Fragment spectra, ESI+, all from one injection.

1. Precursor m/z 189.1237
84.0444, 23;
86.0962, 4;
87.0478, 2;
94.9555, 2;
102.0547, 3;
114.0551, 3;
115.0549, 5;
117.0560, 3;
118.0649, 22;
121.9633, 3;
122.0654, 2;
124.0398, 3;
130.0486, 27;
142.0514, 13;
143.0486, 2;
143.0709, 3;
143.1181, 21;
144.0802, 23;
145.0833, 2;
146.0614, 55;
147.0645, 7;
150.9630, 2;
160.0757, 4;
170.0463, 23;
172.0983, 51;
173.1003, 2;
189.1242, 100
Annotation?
C8H17N2O3+; most likely C8H16N2O3 as [M+H]+. No structure assigned. Retention time: 28 s.

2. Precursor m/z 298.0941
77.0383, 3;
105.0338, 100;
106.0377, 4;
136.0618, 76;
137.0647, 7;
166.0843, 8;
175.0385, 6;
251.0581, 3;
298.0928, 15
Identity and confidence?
Small ions: 136.0618 C5H6N5+. Formula candidates: C14H12N5O3+, score 0.25. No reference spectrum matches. Retention time: 81 s.

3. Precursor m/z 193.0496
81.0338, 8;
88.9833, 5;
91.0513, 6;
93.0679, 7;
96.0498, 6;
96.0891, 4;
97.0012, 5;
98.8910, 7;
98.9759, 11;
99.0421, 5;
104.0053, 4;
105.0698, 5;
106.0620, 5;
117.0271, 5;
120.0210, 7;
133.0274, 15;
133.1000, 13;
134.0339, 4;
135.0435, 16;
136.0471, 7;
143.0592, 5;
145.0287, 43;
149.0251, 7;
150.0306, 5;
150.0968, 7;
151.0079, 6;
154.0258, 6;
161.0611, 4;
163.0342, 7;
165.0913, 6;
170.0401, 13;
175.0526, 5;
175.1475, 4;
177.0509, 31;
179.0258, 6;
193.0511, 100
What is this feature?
Ion formula C10H9O4+; adduct and structure open. Retention time: 101 s.

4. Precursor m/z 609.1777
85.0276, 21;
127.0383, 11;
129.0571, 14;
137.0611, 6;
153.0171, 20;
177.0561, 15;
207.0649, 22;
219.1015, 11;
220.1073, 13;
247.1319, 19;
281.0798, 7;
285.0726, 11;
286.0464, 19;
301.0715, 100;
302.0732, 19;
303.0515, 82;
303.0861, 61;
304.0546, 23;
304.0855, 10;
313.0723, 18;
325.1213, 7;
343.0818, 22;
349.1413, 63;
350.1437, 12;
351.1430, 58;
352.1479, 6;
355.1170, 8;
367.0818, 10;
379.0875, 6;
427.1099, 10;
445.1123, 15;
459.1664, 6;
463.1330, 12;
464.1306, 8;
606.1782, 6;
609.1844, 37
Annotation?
Neutral losses: C12H20O10 to 285.0726. No confident formula. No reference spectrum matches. Retention time: 157 s.

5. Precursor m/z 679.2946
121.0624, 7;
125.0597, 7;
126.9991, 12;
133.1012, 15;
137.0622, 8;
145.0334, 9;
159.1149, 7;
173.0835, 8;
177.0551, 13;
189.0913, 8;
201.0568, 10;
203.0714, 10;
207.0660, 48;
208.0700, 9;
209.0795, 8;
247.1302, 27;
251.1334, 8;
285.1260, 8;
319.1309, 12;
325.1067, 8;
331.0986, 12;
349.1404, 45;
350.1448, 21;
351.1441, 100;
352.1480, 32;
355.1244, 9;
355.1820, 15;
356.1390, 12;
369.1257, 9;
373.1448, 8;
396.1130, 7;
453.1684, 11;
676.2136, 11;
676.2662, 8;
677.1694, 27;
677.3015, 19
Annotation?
Ion formula probably C32H48NaO14+. Estimated probability 0.85. Retention time: 159 s.
Peaks: 373.1448 = C24H21O4+; 355.1244 = C13H23O11+; 351.1441 = C18H23O7+; 349.1404 = C20H22NaO4+; 325.1067 = C19H17O5+; 319.1309 = C19H20NaO3+; 247.1302 = C13H20NaO3+; 209.0795 = C9H14NaO4+; 207.0660 = C11H11O4+; 203.0714 = C12H11O3+; 189.0913 = C12H13O2+; 177.0551 = C10H9O3+; 133.1012 = C10H13+; 125.0597 = C7H9O2+; 121.0624 = C6H10NaO+

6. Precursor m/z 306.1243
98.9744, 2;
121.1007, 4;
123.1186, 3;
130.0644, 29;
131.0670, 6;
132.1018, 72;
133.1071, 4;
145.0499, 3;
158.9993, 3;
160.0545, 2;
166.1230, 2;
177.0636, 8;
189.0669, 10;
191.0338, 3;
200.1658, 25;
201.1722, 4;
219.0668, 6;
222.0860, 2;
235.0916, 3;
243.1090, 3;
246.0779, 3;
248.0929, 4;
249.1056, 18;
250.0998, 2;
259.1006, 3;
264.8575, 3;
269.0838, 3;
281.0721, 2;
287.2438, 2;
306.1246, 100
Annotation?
Small ions: 121.1007 C9H13+. No confident formula. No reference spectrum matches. Retention time: 194 s.

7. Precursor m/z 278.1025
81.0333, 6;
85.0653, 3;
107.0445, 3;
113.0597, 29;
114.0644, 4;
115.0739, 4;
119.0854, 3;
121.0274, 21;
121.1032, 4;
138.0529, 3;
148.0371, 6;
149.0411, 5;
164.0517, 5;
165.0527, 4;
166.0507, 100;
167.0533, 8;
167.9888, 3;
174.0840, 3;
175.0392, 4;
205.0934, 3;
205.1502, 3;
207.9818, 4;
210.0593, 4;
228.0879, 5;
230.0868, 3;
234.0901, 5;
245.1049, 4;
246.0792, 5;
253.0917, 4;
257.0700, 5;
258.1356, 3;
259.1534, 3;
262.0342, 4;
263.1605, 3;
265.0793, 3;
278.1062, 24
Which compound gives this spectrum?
Small ions: 113.0597 C6H9O2+, 81.0333 C5H5O+. No confident formula. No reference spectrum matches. Retention time: 280 s.

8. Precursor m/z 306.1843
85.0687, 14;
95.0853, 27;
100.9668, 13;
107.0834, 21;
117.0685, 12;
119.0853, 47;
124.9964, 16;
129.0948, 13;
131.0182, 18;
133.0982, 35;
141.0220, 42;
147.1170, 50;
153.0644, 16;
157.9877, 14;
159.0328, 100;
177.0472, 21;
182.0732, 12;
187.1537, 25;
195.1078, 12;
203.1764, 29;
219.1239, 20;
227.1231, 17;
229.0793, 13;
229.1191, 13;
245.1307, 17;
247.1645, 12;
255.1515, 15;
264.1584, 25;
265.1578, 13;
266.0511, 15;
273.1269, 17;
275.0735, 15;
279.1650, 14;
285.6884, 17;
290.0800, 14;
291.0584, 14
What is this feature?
Small ions: 147.1170 C11H15+, 119.0853 C9H11+, 95.0853 C7H11+. No confident formula. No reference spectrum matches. Retention time: 523 s.

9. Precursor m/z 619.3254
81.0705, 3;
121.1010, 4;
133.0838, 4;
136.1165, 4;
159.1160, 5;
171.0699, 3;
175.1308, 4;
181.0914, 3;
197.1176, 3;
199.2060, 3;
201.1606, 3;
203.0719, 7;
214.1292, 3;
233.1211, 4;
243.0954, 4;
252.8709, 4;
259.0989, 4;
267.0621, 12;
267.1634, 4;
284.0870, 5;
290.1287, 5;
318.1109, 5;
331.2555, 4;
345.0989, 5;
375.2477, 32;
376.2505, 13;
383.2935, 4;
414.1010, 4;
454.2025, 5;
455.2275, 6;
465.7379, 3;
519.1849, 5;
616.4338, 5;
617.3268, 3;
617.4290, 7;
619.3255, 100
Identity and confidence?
Small ions: 121.1010 C9H13+. No confident formula. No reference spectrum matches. Retention time: 612 s.

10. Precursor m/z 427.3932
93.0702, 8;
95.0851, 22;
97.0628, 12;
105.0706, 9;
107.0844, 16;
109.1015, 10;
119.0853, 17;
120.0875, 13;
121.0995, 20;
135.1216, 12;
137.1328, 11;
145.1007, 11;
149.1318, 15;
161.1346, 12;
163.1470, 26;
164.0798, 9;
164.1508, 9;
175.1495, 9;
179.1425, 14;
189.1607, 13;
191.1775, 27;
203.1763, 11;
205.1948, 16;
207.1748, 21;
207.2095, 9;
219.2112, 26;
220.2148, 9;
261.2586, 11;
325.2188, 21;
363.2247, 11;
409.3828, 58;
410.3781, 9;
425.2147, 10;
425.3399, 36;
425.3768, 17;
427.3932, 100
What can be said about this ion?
Ion formula C30H51O+; adduct and structure open. Retention time: 630 s.

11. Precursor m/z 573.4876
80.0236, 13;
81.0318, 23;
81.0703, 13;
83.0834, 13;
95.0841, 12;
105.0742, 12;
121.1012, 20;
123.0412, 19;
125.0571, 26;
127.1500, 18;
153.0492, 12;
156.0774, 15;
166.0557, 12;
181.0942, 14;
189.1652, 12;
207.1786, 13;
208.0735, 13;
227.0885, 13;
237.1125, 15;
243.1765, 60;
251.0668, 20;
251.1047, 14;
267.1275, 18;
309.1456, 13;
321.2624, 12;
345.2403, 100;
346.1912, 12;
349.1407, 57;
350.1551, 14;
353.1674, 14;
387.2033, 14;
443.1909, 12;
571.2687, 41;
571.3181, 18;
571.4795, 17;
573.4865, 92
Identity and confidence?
Small ions: 121.1012 C9H13+, 81.0703 C6H9+. No confident formula. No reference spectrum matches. Retention time: 741 s.

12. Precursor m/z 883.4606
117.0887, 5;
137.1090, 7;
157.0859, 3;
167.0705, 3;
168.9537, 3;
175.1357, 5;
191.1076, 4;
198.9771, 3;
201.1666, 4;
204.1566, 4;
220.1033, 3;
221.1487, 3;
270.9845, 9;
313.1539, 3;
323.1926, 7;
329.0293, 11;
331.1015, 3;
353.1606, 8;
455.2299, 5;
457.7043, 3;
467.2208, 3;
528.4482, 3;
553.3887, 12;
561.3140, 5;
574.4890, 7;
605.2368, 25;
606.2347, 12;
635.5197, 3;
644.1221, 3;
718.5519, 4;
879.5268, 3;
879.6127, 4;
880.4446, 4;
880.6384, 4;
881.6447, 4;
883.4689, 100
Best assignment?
Small ions: 167.0705 C9H11O3+, 157.0859 C8H13O3+. No confident formula. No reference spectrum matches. Retention time: 754 s.

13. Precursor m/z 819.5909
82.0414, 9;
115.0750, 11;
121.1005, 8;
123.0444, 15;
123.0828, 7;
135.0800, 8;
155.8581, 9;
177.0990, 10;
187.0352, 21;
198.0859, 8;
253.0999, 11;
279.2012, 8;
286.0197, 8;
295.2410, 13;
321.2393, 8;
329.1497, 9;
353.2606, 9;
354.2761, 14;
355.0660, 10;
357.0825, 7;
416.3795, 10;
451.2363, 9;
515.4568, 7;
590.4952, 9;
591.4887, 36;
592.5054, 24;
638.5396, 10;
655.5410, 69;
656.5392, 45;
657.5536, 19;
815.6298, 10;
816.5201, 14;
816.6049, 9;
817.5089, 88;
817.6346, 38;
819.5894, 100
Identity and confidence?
Small ions: 123.0444 C7H7O2+, 115.0750 C6H11O2+. No confident formula. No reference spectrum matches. Retention time: 787 s.

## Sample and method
Source: Citrus sinensis
MS platform: maXis 4G
Preparation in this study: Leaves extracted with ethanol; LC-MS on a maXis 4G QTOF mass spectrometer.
Method: maXis 4G LC-MS
Extract: ethanol
Material: leaf
Dataset: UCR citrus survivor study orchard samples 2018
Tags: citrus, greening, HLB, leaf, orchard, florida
